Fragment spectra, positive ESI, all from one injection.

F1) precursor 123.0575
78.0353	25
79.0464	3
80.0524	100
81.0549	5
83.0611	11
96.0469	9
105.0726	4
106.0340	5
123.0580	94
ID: Neutral losses: HNCO to 80.0524, CH3NO to 78.0353. Small ions: 83.0611 C4H7N2+. Retention 10.2 min.

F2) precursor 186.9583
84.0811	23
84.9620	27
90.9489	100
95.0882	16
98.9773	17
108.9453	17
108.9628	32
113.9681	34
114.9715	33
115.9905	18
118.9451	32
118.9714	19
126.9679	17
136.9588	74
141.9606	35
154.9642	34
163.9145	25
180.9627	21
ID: Reads as inorganic or metal-containing ion. This scan alone may not settle the call. Confidence 0.78. Retention 10.2 min.

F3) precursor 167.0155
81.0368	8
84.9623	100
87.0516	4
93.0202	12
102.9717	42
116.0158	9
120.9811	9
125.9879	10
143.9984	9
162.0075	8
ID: Probably not a sample metabolite as such: manganese adduct ion, MnC6H10NO+. Confidence 0.63. Retention 10.3 min.

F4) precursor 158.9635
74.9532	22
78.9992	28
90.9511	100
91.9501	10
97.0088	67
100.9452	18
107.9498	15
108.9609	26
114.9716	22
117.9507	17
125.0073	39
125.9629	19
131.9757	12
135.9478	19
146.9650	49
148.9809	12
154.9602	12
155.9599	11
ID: Reads as inorganic or metal-containing ion. This scan alone may not settle the call. Confidence 0.78. Retention 10.3 min.

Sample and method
Sample origin: Mus musculus
MS platform: maXis
Sample: material: heart tissue; health: uninfected control
Study: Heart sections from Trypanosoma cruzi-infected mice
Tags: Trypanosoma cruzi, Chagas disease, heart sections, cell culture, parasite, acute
